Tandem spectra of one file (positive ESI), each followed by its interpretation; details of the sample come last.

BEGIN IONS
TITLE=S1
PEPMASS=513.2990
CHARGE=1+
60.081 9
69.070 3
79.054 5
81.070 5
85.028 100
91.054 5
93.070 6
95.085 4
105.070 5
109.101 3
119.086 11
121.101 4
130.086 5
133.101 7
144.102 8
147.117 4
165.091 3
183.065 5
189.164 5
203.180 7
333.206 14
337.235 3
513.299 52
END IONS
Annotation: Candidate ion formulas, none certain: C26H45N2O6S+, score 0.48. Low-mass fragments fit 144.102 C7H14NO2+, 133.101 C10H13+, 119.086 C9H11+, 105.070 C8H9+, 93.070 C7H9+, 91.054 C7H7+, 85.028 C4H5O2+, 60.081 C3H10N+. Retention 4.2 min.

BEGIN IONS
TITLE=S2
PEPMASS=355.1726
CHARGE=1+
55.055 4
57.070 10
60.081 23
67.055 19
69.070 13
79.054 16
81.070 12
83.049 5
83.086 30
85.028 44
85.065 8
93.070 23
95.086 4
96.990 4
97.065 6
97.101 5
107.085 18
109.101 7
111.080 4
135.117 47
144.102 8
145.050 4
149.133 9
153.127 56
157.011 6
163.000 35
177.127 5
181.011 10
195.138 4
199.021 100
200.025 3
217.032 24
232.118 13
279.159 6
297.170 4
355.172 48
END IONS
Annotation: [M+Na]+ of C16H28O7; a weak lead is CC1CCC(C(C)C)C(OC2OC(C(=O)O)C(O)C(O)C2O)C1 or something close to it. Retention 4.2 min.
Structure candidates for C16H28O7 [M+Na]+, most likely first: CC1CCC(C(C)C)C(OC2OC(C(=O)O)C(O)C(O)C2O)C1 (54%); not listed (46%)
Fragment ions: 355.172 precursor; 279.159 C16H23O4+ loss of H5NaO3; 217.032 C6H10NaO7+; 199.021 C6H8NaO6+; 181.011 C6H6NaO5+; 177.127 C12H17O+; 157.011 C4H6NaO5+; 153.127 C10H17O+; 149.133 C11H17+; 135.117 C10H15+; 111.080 C7H11O+; 109.101 C8H13+; 107.085 C8H11+; 97.101 C7H13+; 97.065 C6H9O+; 95.086 C7H11+; 93.070 C7H9+; 85.065 C5H9O+; 85.028 C4H5O2+; 83.086 C6H11+; 83.049 C5H7O+; 81.070 C6H9+; 79.054 C6H7+; 69.070 C5H9+; 67.055 C5H7+; 57.070 C4H9+; 55.055 C4H7+

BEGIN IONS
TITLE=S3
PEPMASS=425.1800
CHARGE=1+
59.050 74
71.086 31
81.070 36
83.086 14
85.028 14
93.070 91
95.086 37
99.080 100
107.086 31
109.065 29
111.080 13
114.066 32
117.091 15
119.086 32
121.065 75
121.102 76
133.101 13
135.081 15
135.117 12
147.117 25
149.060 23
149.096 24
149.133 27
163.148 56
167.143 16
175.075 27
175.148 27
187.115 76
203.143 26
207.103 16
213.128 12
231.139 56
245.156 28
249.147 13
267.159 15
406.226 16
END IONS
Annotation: Best ion formula, uncertain: C21H29O9+. Retention 4.2 min.
Fragment ions: 267.159 C15H23O4+; 249.147 C15H21O3+; 231.139 C15H19O2+; 213.128 C15H17O+; 203.143 C14H19O+; 175.148 C13H19+; 175.075 C11H11O2+; 167.143 C11H19O+; 163.148 C12H19+; 149.133 C11H17+; 149.096 C10H13O+; 149.060 C9H9O2+; 147.117 C11H15+; 135.117 C10H15+; 135.081 C9H11O+; 133.101 C10H13+; 121.102 C9H13+; 121.065 C8H9O+; 119.086 C9H11+; 117.091 C6H13O2+; 111.080 C7H11O+; 109.065 C7H9O+; 107.086 C8H11+; 99.080 C6H11O+; 95.086 C7H11+; 93.070 C7H9+; 85.028 C4H5O2+; 83.086 C6H11+; 81.070 C6H9+; 71.086 C5H11+; 59.050 C3H7O+

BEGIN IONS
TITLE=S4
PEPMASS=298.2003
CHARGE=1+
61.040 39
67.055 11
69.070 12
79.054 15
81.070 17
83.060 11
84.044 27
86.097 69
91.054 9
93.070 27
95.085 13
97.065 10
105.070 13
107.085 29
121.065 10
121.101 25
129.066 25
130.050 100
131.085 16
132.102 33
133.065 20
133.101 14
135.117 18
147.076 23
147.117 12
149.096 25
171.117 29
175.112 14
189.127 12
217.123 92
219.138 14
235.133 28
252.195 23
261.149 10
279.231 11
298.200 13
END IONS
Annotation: Composition C16H28NO4+; not identified further. Likely class: Carboxylic acids and derivatives. A better scan would help confirm this. Retention 4.2 min.
Fragment ions: 298.200 precursor; 252.195 C15H26NO2+ loss of CH2O2; 235.133 C14H19O3+ loss of C2H9NO; 219.138 C14H19O2+ loss of C2H9NO2; 217.123 C14H17O2+ loss of C2H11NO2; 189.127 C13H17O+; 171.117 C13H15+; 149.096 C10H13O+; 147.117 C11H15+; 135.117 C10H15+; 133.101 C10H13+; 133.065 C9H9O+; 132.102 C6H14NO2+; 131.085 C10H11+; 130.050 C5H8NO3+; 121.101 C9H13+; 121.065 C8H9O+; 107.085 C8H11+; 105.070 C8H9+; 97.065 C6H9O+; 95.085 C7H11+; 93.070 C7H9+; 91.054 C7H7+; 86.097 C5H12N+; 84.044 C4H6NO+; 81.070 C6H9+; 79.054 C6H7+; 69.070 C5H9+; 67.055 C5H7+

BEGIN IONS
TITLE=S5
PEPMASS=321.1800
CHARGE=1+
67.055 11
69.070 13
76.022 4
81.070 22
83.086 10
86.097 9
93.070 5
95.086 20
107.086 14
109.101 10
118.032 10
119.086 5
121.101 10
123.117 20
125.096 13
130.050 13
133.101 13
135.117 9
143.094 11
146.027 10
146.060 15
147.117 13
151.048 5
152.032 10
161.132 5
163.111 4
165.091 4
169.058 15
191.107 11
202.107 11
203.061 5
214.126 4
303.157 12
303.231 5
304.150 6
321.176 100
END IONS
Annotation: Candidate ion formulas, none certain: C17H25N2O4+, score 0.73. If C17H25N2O4+: main product ions: 202.107 C9H16NO4+, 191.107 C12H15O2+, 165.091 C10H13O2+, 163.111 C11H15O+, 161.132 C12H17+, 147.117 C11H15+, 146.060 C9H8NO+, 135.117 C10H15+, 133.101 C10H13+, 130.050 C5H8NO3+, 125.096 C8H13O+, 123.117 C9H15+, 121.101 C9H13+, 119.086 C9H11+, 109.101 C8H13+, 107.086 C8H11+, 95.086 C7H11+, 93.070 C7H9+, 86.097 C5H12N+, 83.086 C6H11+, 81.070 C6H9+, 69.070 C5H9+, 67.055 C5H7+. Retention 4.2 min.

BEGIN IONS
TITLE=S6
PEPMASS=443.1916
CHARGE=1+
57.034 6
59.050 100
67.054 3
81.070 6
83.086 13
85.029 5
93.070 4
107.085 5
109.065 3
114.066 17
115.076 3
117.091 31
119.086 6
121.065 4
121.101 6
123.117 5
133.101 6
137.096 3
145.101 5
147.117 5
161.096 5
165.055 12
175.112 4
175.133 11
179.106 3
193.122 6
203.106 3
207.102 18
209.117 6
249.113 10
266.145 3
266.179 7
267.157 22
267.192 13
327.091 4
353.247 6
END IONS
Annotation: Candidate ion formulas, none certain: C22H27N4O6+, score 0.44. Low-mass fragments fit 133.101 C10H13+, 123.117 C9H15+, 121.101 C9H13+, 119.086 C9H11+, 117.091 C6H13O2+, 114.066 C4H8N3O+, 83.086 C6H11+, 81.070 C6H9+, 59.050 C3H7O+, 57.034 C3H5O+. Retention 4.2 min.

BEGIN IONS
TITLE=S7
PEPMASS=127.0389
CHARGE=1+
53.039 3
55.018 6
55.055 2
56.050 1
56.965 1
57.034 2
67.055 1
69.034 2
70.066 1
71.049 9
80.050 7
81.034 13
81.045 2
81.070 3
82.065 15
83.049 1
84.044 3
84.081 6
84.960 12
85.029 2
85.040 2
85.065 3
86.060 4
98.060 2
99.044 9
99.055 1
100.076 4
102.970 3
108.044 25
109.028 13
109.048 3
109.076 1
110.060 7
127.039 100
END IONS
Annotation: Precursor loses H2O to 109.028, CO to 99.044, CH2O2 to 81.034, C2H2O3 to 53.039. Low-mass fragments fit 109.028 C6H5O2+, 99.044 C5H7O2+, 85.040 C3H5N2O+, 85.029 C4H5O2+, 83.049 C5H7O+, 81.045 C4H5N2+, 81.034 C5H5O+, 71.049 C4H7O+, 69.034 C4H5O+, 67.055 C5H7+, 57.034 C3H5O+, 55.055 C4H7+, 55.018 C3H3O+, 53.039 C4H5+. Retention 4.3 min.

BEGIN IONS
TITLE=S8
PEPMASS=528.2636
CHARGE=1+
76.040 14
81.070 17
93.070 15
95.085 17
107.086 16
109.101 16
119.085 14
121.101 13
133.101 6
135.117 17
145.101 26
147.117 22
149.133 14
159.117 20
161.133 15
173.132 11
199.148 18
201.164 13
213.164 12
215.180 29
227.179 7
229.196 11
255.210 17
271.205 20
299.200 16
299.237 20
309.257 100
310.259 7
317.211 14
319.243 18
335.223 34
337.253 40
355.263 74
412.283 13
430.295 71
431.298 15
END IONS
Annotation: Likely formula C26H41NO8S ([M+H]+, ion C26H42NO8S+). Likely class: Steroids and steroid derivatives. Retention 4.2 min.
Structure candidates for C26H41NO8S [M+H]+, most likely first: CC(CCC(=O)NCC(=O)O)C1CCC2C3CCC4CC(OS(=O)(=O)O)CCC4(C)C3CC(=O)C12C (in silico) (12%); not listed (88%)
Fragment ions: 430.295 C26H40NO4+ loss of H2O4S; 412.283 C23H40O6+•; 355.263 C24H35O2+; 337.253 C24H33O+; 335.223 C20H31O4+; 319.243 C24H31+; 317.211 C20H29O3+; 309.257 C23H33+; 299.237 C21H31O+; 299.200 C20H27O2+; 271.205 C19H27O+; 255.210 C19H27+; 229.196 C17H25+; 227.179 C17H23+; 215.180 C16H23+; 213.164 C16H21+; 201.164 C15H21+; 199.148 C15H19+; 173.132 C13H17+; 161.133 C12H17+; 159.117 C12H15+; 149.133 C11H17+; 147.117 C11H15+; 145.101 C11H13+; 135.117 C10H15+; 133.101 C10H13+; 121.101 C9H13+; 119.085 C9H11+; 109.101 C8H13+; 107.086 C8H11+; 95.085 C7H11+; 93.070 C7H9+; 81.070 C6H9+; 76.040 C2H6NO2+

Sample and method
Source: Homo sapiens
Mass spectrometer: Q Exactive
Preparation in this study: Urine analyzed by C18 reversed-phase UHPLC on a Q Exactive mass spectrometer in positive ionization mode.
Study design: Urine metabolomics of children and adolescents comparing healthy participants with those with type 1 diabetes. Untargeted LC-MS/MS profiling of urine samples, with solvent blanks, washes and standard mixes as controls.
Method: C18 RP-UHPLC positive mode, Q Exactive
Clinical group: type 1 diabetes
Material: urine
Study: SEED Grants - - Urine
